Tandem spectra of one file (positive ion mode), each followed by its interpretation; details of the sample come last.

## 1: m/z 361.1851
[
70.0694: 50
86.1013: 262
95.0916: 40
107.0548: 54
110.0765: 135
120.0874: 129
130.0709: 68
133.0317: 43
136.0806: 43
149.0644: 69
151.1155: 51
157.1074: 40
159.0971: 44
187.1463: 68 = C9H19N2O2+
199.1873: 67
289.1655: 999
290.1724: 57 = C12H24N3O5+ (loss of CHN3O)
361.1859: 544 = C13H25N6O6+ (precursor)
]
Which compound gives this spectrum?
Best ion formula, uncertain: C13H25N6O6+. This spectrum alone may not be enough to confirm it. Confidence 0.71. Retention 3.7 min.

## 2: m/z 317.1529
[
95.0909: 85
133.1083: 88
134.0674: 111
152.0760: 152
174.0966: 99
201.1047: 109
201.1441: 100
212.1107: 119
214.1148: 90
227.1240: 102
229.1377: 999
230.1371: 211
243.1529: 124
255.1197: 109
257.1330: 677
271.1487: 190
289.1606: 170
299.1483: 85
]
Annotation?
Best ion formula, uncertain: C17H21N2O4+. This scan alone may not settle the call. Some main peaks are unassigned, so the spectrum may be mixed. Retention 4.8 min.

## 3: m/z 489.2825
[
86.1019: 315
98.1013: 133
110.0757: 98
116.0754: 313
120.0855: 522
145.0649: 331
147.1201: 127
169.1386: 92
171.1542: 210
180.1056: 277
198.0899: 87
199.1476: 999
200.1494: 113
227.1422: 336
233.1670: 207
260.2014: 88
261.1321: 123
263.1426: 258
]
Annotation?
Formula: undetermined. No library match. Retention 3.7 min.

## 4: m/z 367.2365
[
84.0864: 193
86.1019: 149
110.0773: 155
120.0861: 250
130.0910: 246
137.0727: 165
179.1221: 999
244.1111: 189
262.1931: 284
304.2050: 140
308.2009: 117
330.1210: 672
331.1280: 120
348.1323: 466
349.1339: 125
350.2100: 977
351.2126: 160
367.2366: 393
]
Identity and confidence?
Precursor loses NH3 to 350.2100. Formula: undetermined. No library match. Retention 3.1 min.

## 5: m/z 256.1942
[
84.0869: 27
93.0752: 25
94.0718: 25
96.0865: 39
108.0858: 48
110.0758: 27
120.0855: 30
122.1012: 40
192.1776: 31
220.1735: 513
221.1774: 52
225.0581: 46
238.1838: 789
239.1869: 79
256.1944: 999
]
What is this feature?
Best ion formula, uncertain: C14H26NO3+. This scan alone may not settle the call. Retention 3.1 min.

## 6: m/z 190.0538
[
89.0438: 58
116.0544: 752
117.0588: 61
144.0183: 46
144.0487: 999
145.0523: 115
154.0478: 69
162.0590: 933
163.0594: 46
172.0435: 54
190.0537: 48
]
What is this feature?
Reads as metal adduct ion. Confidence 0.68. Retention 3.8 min.

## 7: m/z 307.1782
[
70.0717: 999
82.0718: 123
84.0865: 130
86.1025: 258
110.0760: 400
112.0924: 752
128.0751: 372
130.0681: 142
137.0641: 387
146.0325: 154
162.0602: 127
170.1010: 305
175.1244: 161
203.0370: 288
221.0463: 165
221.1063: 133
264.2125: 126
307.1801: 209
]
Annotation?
Formula: undetermined. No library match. Retention 3.0 min.

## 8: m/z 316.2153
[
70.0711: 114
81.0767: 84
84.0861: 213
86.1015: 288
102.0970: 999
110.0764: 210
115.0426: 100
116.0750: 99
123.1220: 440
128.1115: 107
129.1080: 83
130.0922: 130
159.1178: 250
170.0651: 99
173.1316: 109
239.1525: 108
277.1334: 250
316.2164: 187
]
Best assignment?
Best ion formula, uncertain: C16H30NO5+. This scan alone may not settle the call. Some main peaks are unassigned, so the spectrum may be mixed. Retention 3.1 min.

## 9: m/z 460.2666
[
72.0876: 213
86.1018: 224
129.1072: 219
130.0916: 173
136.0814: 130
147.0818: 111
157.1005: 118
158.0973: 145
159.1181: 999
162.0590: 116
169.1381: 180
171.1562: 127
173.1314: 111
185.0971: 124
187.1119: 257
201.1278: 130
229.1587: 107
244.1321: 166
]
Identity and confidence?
Small ions: 159.1181 C12H15+, 158.0973 C11H12N+. Formula: undetermined. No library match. Retention 3.0 min.

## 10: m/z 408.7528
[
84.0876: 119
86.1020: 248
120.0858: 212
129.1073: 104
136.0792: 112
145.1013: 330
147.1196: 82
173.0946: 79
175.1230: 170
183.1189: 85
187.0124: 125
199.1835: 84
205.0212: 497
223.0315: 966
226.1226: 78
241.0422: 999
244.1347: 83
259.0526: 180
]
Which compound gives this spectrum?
Formula: undetermined. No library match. Retention 3.4 min.

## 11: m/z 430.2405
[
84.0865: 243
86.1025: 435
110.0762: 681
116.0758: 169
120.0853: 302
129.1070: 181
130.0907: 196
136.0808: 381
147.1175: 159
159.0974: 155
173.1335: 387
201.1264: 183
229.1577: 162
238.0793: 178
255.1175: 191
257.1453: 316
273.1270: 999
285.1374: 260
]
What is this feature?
Small ions: 173.1335 C13H17+, 147.1175 C11H15+. Formula: undetermined. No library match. Retention 3.6 min.

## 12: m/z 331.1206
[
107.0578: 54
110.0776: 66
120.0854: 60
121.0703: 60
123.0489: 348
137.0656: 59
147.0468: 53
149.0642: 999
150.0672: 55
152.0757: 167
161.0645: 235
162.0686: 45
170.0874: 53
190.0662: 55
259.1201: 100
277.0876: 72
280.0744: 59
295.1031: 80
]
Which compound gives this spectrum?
Best ion formula, uncertain: C18H19O6+. This scan alone may not settle the call. Some main peaks are unassigned, so the spectrum may be mixed. Retention 3.6 min.

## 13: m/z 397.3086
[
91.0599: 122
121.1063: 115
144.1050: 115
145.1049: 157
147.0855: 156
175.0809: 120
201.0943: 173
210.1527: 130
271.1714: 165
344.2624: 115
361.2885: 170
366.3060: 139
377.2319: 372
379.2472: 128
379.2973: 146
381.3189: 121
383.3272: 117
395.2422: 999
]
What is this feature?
Ion formula C27H41O2+; adduct and structure open. This scan alone may not settle the call. Some main peaks are unassigned, so the spectrum may be mixed. Retention 4.8 min.

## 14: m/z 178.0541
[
80.0562: 59
92.0556: 36
95.0565: 66
104.0561: 78
105.0532: 44
110.0634: 131
120.0301: 40
128.0542: 221
129.0332: 62
130.0719: 58
132.0493: 769 = C5H10NOS+ (loss of CH2O2)
133.0525: 73
136.0421: 85
146.0649: 216
150.0583: 50 = C5H12NO2S+ (loss of CO)
156.9799: 50
160.0430: 69 = C6H10NO2S+ (loss of H2O)
178.0540: 999 = C6H12NO3S+ (precursor)
]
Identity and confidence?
Ion C6H12NO3S+, likely [M+H]+ of C6H11NO3S; structure open. This scan alone may not settle the call. Confidence 0.81. Retention 3.1 min.

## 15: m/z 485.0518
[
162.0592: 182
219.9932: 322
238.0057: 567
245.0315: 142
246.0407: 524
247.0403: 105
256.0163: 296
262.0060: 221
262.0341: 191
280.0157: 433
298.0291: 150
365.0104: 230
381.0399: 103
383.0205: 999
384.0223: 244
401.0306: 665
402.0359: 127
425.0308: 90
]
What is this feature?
Ranked ion formulas (unconfirmed): C18H17N2O12S+, score 0.10. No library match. Retention 0.9 min.

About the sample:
Species: Mus musculus
Mass spectrometer: impact
Sample metadata: extract: 50% methanol; treatment: Trypanosoma cruzi infection (CL+Luc); material: feces; method: LC-MS C18 positive ESI, maXis Impact; infection phase: post; latitude and longitude as deposited: 32.84 N, 117.26 W; health: Chagas disease (infected); time: day 24 post-infection
Keywords: Chagas, fecal, Trypanosoma cruzi
